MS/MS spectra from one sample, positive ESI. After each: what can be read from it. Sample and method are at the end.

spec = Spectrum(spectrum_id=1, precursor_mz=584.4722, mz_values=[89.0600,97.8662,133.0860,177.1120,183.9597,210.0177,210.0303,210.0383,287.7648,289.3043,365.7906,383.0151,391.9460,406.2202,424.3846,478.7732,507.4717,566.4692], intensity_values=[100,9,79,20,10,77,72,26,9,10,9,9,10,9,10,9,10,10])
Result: Best ion formula, uncertain: C30H66NO9+. This spectrum alone may not be enough to confirm it. (p = 0.59). Retention 17.5 min. Energy setting: 30.
Peaks:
177.1120 C8H17O4+
133.0860 C6H13O3+
89.0600 C4H9O2+
Ranked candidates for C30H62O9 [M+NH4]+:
CCCCCCCCCCCCCCOCCOCCOCCOCCOCCOCCOCCOCCO: 0.26
something else: 0.74

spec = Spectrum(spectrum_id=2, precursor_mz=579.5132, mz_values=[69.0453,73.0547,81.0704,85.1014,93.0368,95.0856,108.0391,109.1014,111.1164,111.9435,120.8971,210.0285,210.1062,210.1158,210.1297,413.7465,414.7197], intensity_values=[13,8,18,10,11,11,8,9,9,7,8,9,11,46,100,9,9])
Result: Small ions: 111.1164 C8H15+, 109.1014 C8H13+, 95.0856 C7H11+, 85.1014 C6H13+, 81.0704 C6H9+, 69.0453 C3H5N2+. No formula scored well. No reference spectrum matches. Retention 17.6 min. Energy setting: 30.

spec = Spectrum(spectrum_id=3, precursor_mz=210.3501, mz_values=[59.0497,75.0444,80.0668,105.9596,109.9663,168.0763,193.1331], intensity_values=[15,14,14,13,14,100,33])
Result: No formula scored well. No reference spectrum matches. The spectrum may be mixed. Retention 17.6 min. Energy setting: 30.

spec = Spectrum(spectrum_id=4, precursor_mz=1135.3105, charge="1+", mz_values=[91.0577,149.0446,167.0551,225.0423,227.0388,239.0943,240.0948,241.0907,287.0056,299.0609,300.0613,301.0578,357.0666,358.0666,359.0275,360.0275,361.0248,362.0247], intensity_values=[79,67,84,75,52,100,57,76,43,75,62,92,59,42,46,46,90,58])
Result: Small ions: 149.0446 C5H9O5+. No formula scored well. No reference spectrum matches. Retention 17.6 min. Energy setting: 30.

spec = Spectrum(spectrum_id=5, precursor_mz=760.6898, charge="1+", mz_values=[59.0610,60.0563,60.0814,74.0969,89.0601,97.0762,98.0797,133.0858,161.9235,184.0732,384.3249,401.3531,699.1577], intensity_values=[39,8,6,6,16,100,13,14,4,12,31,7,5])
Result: Small ions: 133.0858 C6H13O3+, 97.0762 C5H9N2+, 89.0601 C4H9O2+, 74.0969 C4H12N+. Commonly read as 89.0601 (polyethylene glycol unit), though other structures fit. No formula scored well. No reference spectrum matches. The spectrum may be mixed. Retention 17.6 min. Energy setting: 30.

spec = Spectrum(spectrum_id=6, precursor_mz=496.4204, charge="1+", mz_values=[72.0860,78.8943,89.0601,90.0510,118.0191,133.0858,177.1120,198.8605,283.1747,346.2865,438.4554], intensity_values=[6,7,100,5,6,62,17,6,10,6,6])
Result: Likely formula C26H54O7 ([M+NH4]+, ion C26H58NO7+). (p = 0.88). Retention 17.5 min. Energy setting: 30.
Peaks:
283.1747 C12H27O7+
Ranked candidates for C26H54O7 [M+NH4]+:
3,6,9,12,15,18-Hexaoxadotriacontan-1-ol, CCCCCCCCCCCCCCOCCOCCOCCOCCOCCOCCO: 0.30
CCCCCCCCCCCCC(C)OCCOCCOCCOCCOCCOCCO (in silico): 0.07
something else: 0.63

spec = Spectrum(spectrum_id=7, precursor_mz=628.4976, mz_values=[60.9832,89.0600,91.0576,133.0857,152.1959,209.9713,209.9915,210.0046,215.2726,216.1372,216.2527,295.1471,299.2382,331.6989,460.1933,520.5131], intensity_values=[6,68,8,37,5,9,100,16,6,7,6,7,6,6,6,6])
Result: Small ions: 133.0857 C6H13O3+, 89.0600 C4H9O2+. Commonly read as 133.0857 (polyethylene glycol unit), 89.0600 (polyethylene glycol unit), though other structures fit. No formula scored well. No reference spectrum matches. Retention 17.5 min. Energy setting: 30.

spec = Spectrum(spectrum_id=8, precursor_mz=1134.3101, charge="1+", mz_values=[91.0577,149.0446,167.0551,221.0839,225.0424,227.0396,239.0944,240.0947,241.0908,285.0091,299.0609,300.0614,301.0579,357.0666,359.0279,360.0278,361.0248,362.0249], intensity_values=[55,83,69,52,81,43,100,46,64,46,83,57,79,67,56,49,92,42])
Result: Small ions: 149.0446 C5H9O5+. No formula scored well. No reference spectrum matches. Retention 17.6 min. Energy setting: 30.

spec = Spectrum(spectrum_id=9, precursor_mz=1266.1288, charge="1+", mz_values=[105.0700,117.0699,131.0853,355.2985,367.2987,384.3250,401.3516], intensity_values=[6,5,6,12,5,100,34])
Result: Small ions: 131.0853 C10H11+, 105.0700 C8H9+. No formula scored well. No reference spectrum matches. Retention 17.5 min. Energy setting: 30.

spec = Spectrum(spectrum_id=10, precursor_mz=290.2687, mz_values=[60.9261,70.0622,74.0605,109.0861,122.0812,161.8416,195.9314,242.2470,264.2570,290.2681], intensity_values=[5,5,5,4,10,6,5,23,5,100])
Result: Best ion formula, uncertain: C16H36NO3+. Retention 17.6 min. Energy setting: 30.

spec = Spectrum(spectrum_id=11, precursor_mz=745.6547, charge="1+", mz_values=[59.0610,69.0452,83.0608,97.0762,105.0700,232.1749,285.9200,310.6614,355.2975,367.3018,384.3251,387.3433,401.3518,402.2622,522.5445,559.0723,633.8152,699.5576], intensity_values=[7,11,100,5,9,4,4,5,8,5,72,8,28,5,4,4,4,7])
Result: Small ions: 105.0700 C8H9+, 83.0608 C4H7N2+, 69.0452 C3H5N2+. No formula scored well. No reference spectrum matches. Retention 17.5 min. Energy setting: 30.

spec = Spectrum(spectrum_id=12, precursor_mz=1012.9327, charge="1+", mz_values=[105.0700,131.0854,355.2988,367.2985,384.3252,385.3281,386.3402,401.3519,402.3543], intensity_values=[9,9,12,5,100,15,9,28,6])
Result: Small ions: 131.0854 C10H11+, 105.0700 C8H9+. No formula scored well. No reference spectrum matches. Retention 17.5 min. Energy setting: 30.

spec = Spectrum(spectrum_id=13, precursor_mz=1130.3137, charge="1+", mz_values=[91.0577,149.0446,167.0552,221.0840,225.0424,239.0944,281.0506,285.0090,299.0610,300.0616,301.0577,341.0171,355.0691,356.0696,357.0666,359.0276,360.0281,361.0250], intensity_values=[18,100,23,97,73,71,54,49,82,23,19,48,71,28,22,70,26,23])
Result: Small ions: 149.0446 C5H9O5+. No formula scored well. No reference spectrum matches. Retention 17.5 min. Energy setting: 30.

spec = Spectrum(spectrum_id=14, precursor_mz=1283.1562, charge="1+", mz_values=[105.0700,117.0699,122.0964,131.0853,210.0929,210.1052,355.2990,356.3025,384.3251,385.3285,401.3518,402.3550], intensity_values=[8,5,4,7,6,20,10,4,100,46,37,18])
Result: Small ions: 131.0853 C10H11+, 117.0699 C9H9+, 105.0700 C8H9+. No formula scored well. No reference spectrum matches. Retention 17.5 min. Energy setting: 30.

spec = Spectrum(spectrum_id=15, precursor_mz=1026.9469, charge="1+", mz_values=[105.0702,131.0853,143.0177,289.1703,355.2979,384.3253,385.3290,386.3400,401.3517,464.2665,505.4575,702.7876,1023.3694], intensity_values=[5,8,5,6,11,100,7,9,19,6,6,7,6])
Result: Small ions: 131.0853 C10H11+, 105.0702 C8H9+. No formula scored well. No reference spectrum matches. Retention 17.4 min. Energy setting: 30.

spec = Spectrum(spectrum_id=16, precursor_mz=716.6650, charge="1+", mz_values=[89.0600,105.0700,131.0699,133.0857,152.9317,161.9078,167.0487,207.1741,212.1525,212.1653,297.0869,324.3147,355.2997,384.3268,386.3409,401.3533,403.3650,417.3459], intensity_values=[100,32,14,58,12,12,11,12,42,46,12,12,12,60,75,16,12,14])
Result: Small ions: 133.0857 C6H13O3+, 131.0699 C6H11O3+, 105.0700 C8H9+, 89.0600 C4H9O2+. Commonly read as 133.0857 (polyethylene glycol unit), 89.0600 (polyethylene glycol unit), though other structures fit. No formula scored well. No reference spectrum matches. Retention 17.4 min. Energy setting: 30.

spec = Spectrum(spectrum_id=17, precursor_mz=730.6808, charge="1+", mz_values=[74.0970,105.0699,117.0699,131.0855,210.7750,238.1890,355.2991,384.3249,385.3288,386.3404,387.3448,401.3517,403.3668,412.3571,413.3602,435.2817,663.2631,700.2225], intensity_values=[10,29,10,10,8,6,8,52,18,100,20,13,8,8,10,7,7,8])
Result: Small ions: 131.0855 C10H11+, 117.0699 C9H9+, 105.0699 C8H9+, 74.0970 C4H12N+. No formula scored well. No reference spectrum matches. Retention 17.4 min. Energy setting: 30.

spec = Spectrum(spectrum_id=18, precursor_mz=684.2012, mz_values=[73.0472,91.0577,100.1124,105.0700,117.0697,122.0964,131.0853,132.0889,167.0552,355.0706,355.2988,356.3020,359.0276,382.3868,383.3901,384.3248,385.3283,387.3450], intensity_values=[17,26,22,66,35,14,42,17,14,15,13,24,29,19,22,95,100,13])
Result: Small ions: 131.0853 C10H11+, 122.0964 C8H12N+, 117.0697 C9H9+, 105.0700 C8H9+, 100.1124 C6H14N+. No formula scored well. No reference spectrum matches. Retention 17.5 min. Energy setting: 30.

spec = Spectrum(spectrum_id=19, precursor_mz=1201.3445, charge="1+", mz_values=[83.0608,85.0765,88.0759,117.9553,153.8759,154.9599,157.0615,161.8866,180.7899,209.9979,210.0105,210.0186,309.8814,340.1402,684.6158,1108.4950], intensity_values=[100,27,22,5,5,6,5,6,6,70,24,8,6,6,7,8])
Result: Small ions: 88.0759 C4H10NO+, 85.0765 C4H9N2+, 83.0608 C4H7N2+. No formula scored well. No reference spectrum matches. Retention 17.5 min. Energy setting: 30.

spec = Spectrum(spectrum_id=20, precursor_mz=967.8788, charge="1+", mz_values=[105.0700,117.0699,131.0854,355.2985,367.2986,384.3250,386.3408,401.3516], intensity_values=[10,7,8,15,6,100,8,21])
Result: Small ions: 131.0854 C10H11+, 117.0699 C9H9+, 105.0700 C8H9+. No formula scored well. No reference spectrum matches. Retention 17.4 min. Energy setting: 30.

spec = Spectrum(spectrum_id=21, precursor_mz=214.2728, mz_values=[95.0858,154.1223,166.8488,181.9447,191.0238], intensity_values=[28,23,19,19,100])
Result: No formula scored well. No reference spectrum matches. Retention 17.4 min. Energy setting: 30.

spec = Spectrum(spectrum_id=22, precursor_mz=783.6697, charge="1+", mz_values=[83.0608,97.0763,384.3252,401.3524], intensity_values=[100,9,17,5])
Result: Small ions: 97.0763 C5H9N2+, 83.0608 C4H7N2+. No formula scored well. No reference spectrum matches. Retention 17.6 min. Energy setting: 30.

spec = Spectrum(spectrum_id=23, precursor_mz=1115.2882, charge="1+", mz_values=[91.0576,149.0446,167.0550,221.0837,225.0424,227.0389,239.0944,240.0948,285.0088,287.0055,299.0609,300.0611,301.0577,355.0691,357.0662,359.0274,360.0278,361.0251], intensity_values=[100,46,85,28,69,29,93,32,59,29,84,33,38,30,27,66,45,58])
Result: Likely siloxane background ion. (p = 0.95). Retention 17.6 min. Energy setting: 30.

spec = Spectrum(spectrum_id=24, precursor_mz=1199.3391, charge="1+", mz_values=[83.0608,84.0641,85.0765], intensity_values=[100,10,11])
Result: Small ions: 85.0765 C4H9N2+, 83.0608 C4H7N2+. No formula scored well. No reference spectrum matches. Retention 17.6 min. Energy setting: 30.

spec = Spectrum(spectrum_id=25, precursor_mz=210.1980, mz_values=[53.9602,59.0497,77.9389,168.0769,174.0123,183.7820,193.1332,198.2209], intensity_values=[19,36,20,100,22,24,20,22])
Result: No formula scored well. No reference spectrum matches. The spectrum may be mixed. Retention 17.4 min. Energy setting: 30.

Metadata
Mass spectrometer: Thermo Q Exactive HF-X Orbitrap
Preparation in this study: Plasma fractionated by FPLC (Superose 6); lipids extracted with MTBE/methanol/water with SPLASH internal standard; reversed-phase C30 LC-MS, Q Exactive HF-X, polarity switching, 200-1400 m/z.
Sample: run type: pooled QC; method: reversed phase C30, polarity switching; chromatography: Reversed phase; Thermo Accucore C30 (150 x 2.1 mm, 2.6 µm); sec fraction: QC Pool; sample source: Plasma VLDL Fraction
Dataset: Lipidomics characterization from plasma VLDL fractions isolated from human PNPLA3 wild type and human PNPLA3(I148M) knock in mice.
